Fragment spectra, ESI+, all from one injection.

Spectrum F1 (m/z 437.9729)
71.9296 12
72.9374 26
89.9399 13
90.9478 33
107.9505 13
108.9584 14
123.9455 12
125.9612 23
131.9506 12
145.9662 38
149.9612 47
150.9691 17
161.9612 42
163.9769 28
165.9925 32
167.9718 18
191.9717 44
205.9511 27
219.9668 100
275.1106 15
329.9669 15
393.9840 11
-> Likely inorganic or metal-containing ion. Confidence 0.80. RT 4.6 min.

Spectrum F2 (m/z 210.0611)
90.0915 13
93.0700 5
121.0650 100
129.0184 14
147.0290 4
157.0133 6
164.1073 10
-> Composition C6H12NO7+; not identified further. Some main peaks are unassigned, so the spectrum may be mixed. RT 4.6 min.

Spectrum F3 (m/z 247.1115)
70.0655 6 C4H8N+ (loss of C6H11NO3S)
86.0966 100 C5H12N+ (loss of C5H7NO3S)
88.0394 59 C3H6NO2+ (loss of C7H13NOS)
98.0238 5 C4H4NO2+ (loss of C6H15NOS)
98.9843 26
104.0529 14 C4H10NS+ (loss of C6H9NO3)
110.0238 13 C5H4NO2+ (loss of C5H15NOS)
113.1074 10 C6H13N2+ (loss of C4H6O3S)
116.0707 22 C5H10NO2+ (loss of C5H9NOS)
132.1021 62 C6H14NO2+ (loss of C4H5NOS)
141.1024 32 C7H13N2O+ (loss of C3H6O2S)
156.1022 6 C8H14NO2+ (loss of C2H5NOS)
166.0865 27 C9H12NO2+ (loss of CH7NOS)
173.0213 7
183.1131 10 C9H15N2O2+ (loss of CH4OS)
184.0970 4 C9H14NO3+ (loss of CH5NS)
187.1079 16 C8H15N2O3+ (loss of C2H4S)
201.1236 46 C9H17N2O3+ (loss of CH2S)
212.0921 21
229.1187 7
-> [M+H]+ of C10H18N2O3S; a weak lead is Methionylproline, CSCCC(N)C(=O)N1CCCC1C(=O)O or something close to it. Likely class: Carboxylic acids and derivatives. A better scan would help confirm this. Confidence 0.61. RT 4.5 min.
Candidates for C10H18N2O3S [M+H]+, with the chance of each: Methionylproline, CSCCC(N)C(=O)N1CCCC1C(=O)O: 0.61; other: 0.39

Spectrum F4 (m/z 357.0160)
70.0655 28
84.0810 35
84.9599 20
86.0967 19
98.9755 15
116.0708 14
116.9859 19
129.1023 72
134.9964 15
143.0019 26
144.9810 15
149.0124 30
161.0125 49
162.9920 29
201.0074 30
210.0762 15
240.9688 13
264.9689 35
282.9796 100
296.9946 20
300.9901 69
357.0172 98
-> Mass differences fit C2H4O2 to 296.9946. By mass alone: 129.1023 C6H13N2O+, 116.0708 C5H10NO2+, 86.0967 C5H12N+, 84.0810 C5H10N+, 70.0655 C4H8N+. Often a marker: 86.0967 (leucine or isoleucine immonium), 84.0810 (lysine or pipecolate immonium), 70.0655 (proline immonium); isomers are possible. Formula: undetermined. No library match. RT 4.6 min.

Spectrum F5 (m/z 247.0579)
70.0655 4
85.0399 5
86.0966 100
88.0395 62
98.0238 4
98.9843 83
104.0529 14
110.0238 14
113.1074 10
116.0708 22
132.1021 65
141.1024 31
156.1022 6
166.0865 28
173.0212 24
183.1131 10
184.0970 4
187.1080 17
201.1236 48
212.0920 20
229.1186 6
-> By mass alone: 116.0708 C5H10NO2+, 110.0238 C5H4NO2+, 88.0395 C3H6NO2+, 86.0966 C5H12N+. Often a marker: 86.0966 (leucine or isoleucine immonium); isomers are possible. Formula: undetermined. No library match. RT 4.6 min.

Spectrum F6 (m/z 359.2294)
86.0967 100 C5H12N+
133.0610 13 C4H9N2O3+
199.1808 34 C11H23N2O+ (loss of C5H8N2O4)
227.1759 13 C12H23N2O2+ (loss of C4H8N2O3)
246.1449 4 C10H20N3O4+ (loss of C6H11NO)
-> [M+H]+ of C16H30N4O5; a weak lead is Ile-Leu-Asn, CCC(C)C(N)C(=O)NC(CC(C)C)C(=O)NC(CC(N)=O)C(=O)O or something close to it. Confidence 0.51. RT 4.8 min.
Candidates for C16H30N4O5 [M+H]+, with the chance of each: Ile-Leu-Asn, CCC(C)C(N)C(=O)NC(CC(C)C)C(=O)NC(CC(N)=O)C(=O)O: 0.05; Leu-Leu-Asn, CC(C)CC(N)C(=O)NC(CC(C)C)C(=O)NC(CC(N)=O)C(=O)O: 0.05; Leu-Ile-Asn, CCC(C)C(NC(=O)C(N)CC(C)C)C(=O)NC(CC(N)=O)C(=O)O: 0.05; Ile-Ile-Asn, CCC(C)C(N)C(=O)NC(C(=O)NC(CC(N)=O)C(=O)O)C(C)CC: 0.05; other: 0.80

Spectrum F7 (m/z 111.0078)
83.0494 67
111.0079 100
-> Composition C5H3O3+; not identified further. Possibly formed in the source. RT 4.6 min.

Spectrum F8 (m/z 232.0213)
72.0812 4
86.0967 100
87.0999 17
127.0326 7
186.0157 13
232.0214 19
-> Composition C7H10N3O2S2+; not identified further. A better scan would help confirm this. Some main peaks are unassigned, so the spectrum may be mixed. RT 4.5 min.

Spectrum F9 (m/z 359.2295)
84.0810 10 C5H10N+
86.0966 100 C5H12N+
129.1023 10 C6H13N2O+
133.0609 14 C4H9N2O3+
199.1807 37 C11H23N2O+ (loss of C5H8N2O4)
227.1759 12 C12H23N2O2+ (loss of C4H8N2O3)
246.1448 5 C10H20N3O4+ (loss of C6H11NO)
261.1264 4
-> [M+H]+ of C16H30N4O5; a weak lead is Ile-Leu-Asn, CCC(C)C(N)C(=O)NC(CC(C)C)C(=O)NC(CC(N)=O)C(=O)O or something close to it. Likely class: Polypeptides. Confidence 0.51. RT 4.7 min.
Candidates for C16H30N4O5 [M+H]+, with the chance of each: Ile-Leu-Asn, CCC(C)C(N)C(=O)NC(CC(C)C)C(=O)NC(CC(N)=O)C(=O)O: 0.05; Leu-Leu-Asn, CC(C)CC(N)C(=O)NC(CC(C)C)C(=O)NC(CC(N)=O)C(=O)O: 0.05; Leu-Ile-Asn, CCC(C)C(NC(=O)C(N)CC(C)C)C(=O)NC(CC(N)=O)C(=O)O: 0.05; Ile-Ile-Asn, CCC(C)C(N)C(=O)NC(C(=O)NC(CC(N)=O)C(=O)O)C(C)CC: 0.05; other: 0.80

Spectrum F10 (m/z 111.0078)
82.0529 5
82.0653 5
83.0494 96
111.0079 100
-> Tentative composition C5H3O3+. This ion alone may not settle the call. RT 4.8 min.

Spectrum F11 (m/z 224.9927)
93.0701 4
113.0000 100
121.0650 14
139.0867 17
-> Possibly a dimer of the ion at 113.0000. Formula: undetermined. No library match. RT 4.8 min.

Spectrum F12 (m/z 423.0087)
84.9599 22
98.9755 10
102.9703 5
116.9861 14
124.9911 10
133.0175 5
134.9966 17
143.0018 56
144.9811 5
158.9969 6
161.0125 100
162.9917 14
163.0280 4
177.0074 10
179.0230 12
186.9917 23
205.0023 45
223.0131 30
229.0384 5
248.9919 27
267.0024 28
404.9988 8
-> Likely metal adduct ion. Confidence 0.62. RT 4.8 min.

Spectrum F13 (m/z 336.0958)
75.0444 39 C3H7O2+
81.0337 9 C5H5O+
85.0286 10 C4H5O2+
93.0548 100 C3H9O3+
97.0286 5 C5H5O2+
99.0442 10 C5H7O2+
104.0529 8
109.0286 25 C6H5O2+
110.0364 10 C6H6O2+•
110.0812 6
127.0392 26 C6H7O3+
191.0011 38 C6H7O5S+ (loss of C3H15NO5)
209.0118 17 C6H9O6S+ (loss of C3H13NO4)
265.0378 10 C9H13O7S+ (loss of H9NO3)
-> [M+NH4]+ of C9H18O10S; a weak lead is O=S(=O)(O)CC1OC(OCC(O)CO)C(O)C(O)C1O or something close to it. Likely class: Glycerolipids. Confidence 0.68. RT 4.6 min.
Candidates for C9H18O10S [M+NH4]+, with the chance of each: O=S(=O)(O)CC1OC(OCC(O)CO)C(O)C(O)C1O: 0.68; O=S(=O)(O)CC1OC(OC(CO)CO)C(O)C(O)C1O: 0.09; other: 0.23

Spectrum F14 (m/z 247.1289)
86.0966 53 C5H12N+ (loss of C5H7NO5)
88.0395 32 C3H6NO2+ (loss of C7H13NO3)
98.9843 100
104.0530 8
110.0238 8 C5H4NO2+ (loss of C5H15NO3)
113.1075 5 C6H13N2+ (loss of C4H6O5)
116.0707 12 C5H10NO2+ (loss of C5H9NO3)
132.1021 33 C6H14NO2+ (loss of C4H5NO3)
141.1024 17 C7H13N2O+ (loss of C3H6O4)
166.0865 14 C9H12NO2+ (loss of CH7NO3)
173.0213 28
183.1130 6 C9H15N2O2+ (loss of CH2O2 + H2O)
187.1080 10 C8H15N2O3+ (loss of C2H4O2)
201.1236 27 C9H17N2O3+ (loss of CH2O2)
212.0921 11 C10H14NO4+ (loss of H2O + NH3)
247.1304 5 C10H19N2O5+ (precursor)
-> [M+H]+ of C10H18N2O5; a weak lead is aspartylleucine, CC(C)CC(NC(=O)C(N)CC(=O)O)C(=O)O or something close to it. Confidence 0.60. RT 4.6 min.
Candidates for C10H18N2O5 [M+H]+, with the chance of each: aspartylleucine, CC(C)CC(NC(=O)C(N)CC(=O)O)C(=O)O: 0.60; Asp-Ile, CCC(C)C(NC(=O)C(N)CC(=O)O)C(=O)O: 0.10; other: 0.30

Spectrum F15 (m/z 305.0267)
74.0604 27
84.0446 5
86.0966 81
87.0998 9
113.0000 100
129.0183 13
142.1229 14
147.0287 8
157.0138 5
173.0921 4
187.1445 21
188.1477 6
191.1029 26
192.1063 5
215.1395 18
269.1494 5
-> By mass alone: 157.0138 C6H5O5+, 86.0966 C5H12N+, 74.0604 C3H8NO+. Often a marker: 86.0966 (leucine or isoleucine immonium); isomers are possible. Formula: undetermined. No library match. RT 4.7 min.

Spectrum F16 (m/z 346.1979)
72.0811 42 C4H10N+
86.0966 100 C5H12N+
185.1651 57 C10H21N2O+ (loss of C5H7NO5)
213.1601 21 C11H21N2O2+ (loss of C4H7NO4)
233.1134 5 C9H17N2O5+ (loss of C6H11NO)
-> C15H28N3O6+; most likely C15H27N3O6 as [M+H]+. No structure assigned. Likely class: Polypeptides. Confidence 0.98. RT 4.5 min.
Candidates for C15H27N3O6 [M+H]+, with the chance of each: Leu-Val-Asp, CC(C)CC(N)C(=O)NC(C(=O)NC(CC(=O)O)C(=O)O)C(C)C: 0.30; Ile-Val-Asp, CCC(C)C(N)C(=O)NC(C(=O)NC(CC(=O)O)C(=O)O)C(C)C: 0.10; other: 0.60

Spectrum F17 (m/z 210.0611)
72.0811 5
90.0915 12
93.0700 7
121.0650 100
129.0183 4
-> Composition C6H12NO7+; not identified further. Some main peaks are unassigned, so the spectrum may be mixed. RT 4.8 min.

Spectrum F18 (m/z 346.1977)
72.0812 42 C4H10N+
86.0966 100 C5H12N+
184.0972 5 C9H14NO3+ (loss of C6H14N2O3)
185.1651 55 C10H21N2O+ (loss of C5H7NO5)
213.1601 21 C11H21N2O2+ (loss of C4H7NO4)
233.1134 8 C9H17N2O5+ (loss of C6H11NO)
-> C15H28N3O6+; most likely C15H27N3O6 as [M+H]+. No structure assigned. Likely class: Polypeptides. Confidence 0.97. RT 4.7 min.
Candidates for C15H27N3O6 [M+H]+, with the chance of each: Leu-Val-Asp, CC(C)CC(N)C(=O)NC(C(=O)NC(CC(=O)O)C(=O)O)C(C)C: 0.30; Ile-Val-Asp, CCC(C)C(N)C(=O)NC(C(=O)NC(CC(=O)O)C(=O)O)C(C)C: 0.10; other: 0.60

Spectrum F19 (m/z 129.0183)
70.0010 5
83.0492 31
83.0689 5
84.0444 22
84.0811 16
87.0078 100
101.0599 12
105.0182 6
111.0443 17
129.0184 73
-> Mass differences fit C2H2O to 87.0078. By mass alone: 87.0078 C3H3O3+. Formula: undetermined. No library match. RT 4.8 min.

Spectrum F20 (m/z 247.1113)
70.0655 4 C4H8N+ (loss of C6H11NO3S)
86.0966 100 C5H12N+ (loss of C5H7NO3S)
88.0395 58 C3H6NO2+ (loss of C7H13NOS)
98.0238 5 C4H4NO2+ (loss of C6H15NOS)
98.9843 14
104.0530 12 C4H10NS+ (loss of C6H9NO3)
110.0238 15 C5H4NO2+ (loss of C5H15NOS)
113.1075 10 C6H13N2+ (loss of C4H6O3S)
116.0708 20 C5H10NO2+ (loss of C5H9NOS)
132.1021 63 C6H14NO2+ (loss of C4H5NOS)
141.1024 31 C7H13N2O+ (loss of C3H6O2S)
156.1022 6 C8H14NO2+ (loss of C2H5NOS)
166.0865 27 C9H12NO2+ (loss of CH7NOS)
183.1131 10 C9H15N2O2+ (loss of CH4OS)
184.0970 4 C9H14NO3+ (loss of CH5NS)
187.1080 17 C8H15N2O3+ (loss of C2H4S)
201.1236 49 C9H17N2O3+ (loss of CH2S)
212.0921 22
229.1187 7
-> [M+H]+ of C10H18N2O3S; a weak lead is Methionylproline, CSCCC(N)C(=O)N1CCCC1C(=O)O or something close to it. A better scan would help confirm this. Confidence 0.60. RT 4.7 min.
Candidates for C10H18N2O3S [M+H]+, with the chance of each: Methionylproline, CSCCC(N)C(=O)N1CCCC1C(=O)O: 0.60; other: 0.40

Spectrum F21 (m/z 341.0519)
115.0368 100 C3H8NaO3+
149.0213 10
212.9833 4
230.9938 23
249.0042 21 C6H10NaO7S+ (loss of C3H8O3)
341.0521 34 C9H18NaO10S+ (precursor)
-> [M+Na]+ of C9H18O10S; probably O=S(=O)(O)CC1OC(OCC(O)CO)C(O)C(O)C1O or a near isomer. Confidence 0.71. RT 4.6 min.
Candidates for C9H18O10S [M+Na]+, with the chance of each: O=S(=O)(O)CC1OC(OCC(O)CO)C(O)C(O)C1O: 0.71; O=S(=O)(O)CC1OC(OC(CO)CO)C(O)C(O)C1O: 0.13; other: 0.16

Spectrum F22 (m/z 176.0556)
87.0079 12 C3H3O3+ (loss of C3H7NO2)
88.0395 33 C3H6NO2+ (loss of C3H4O3)
90.0551 21 C3H8NO2+ (loss of C3H2O3)
112.0394 7 C5H6NO2+ (loss of CH2O2 + H2O)
130.0501 100 C5H8NO3+ (loss of CH2O2)
158.0451 8 C6H8NO4+ (loss of H2O)
176.0557 6 C6H10NO5+ (precursor)
-> [M+H]+ of C6H9NO5; a weak lead is Alanine, N-(carboxyacetyl)-, CC(NC(=O)CC(=O)O)C(=O)O or something close to it. Likely class: Carboxylic acids and derivatives. Confidence 0.51. RT 4.6 min.
Candidates for C6H9NO5 [M+H]+, with the chance of each: Alanine, N-(carboxyacetyl)-, CC(NC(=O)CC(=O)O)C(=O)O: 0.37; 3-hydroxy-2-(2-oxopropanoylamino)propanoic acid, CC(=O)C(=O)NC(CO)C(=O)O: 0.05; other: 0.58

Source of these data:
Organism: Solanum lycopersicum
Acquired on: Q Exactive
Run details: extract: methanol-water (1:1); material: Endocarp; method: Scherzo column, positive ESI, Q Exactive
Dataset: Tomato Endophyte Positive Mode
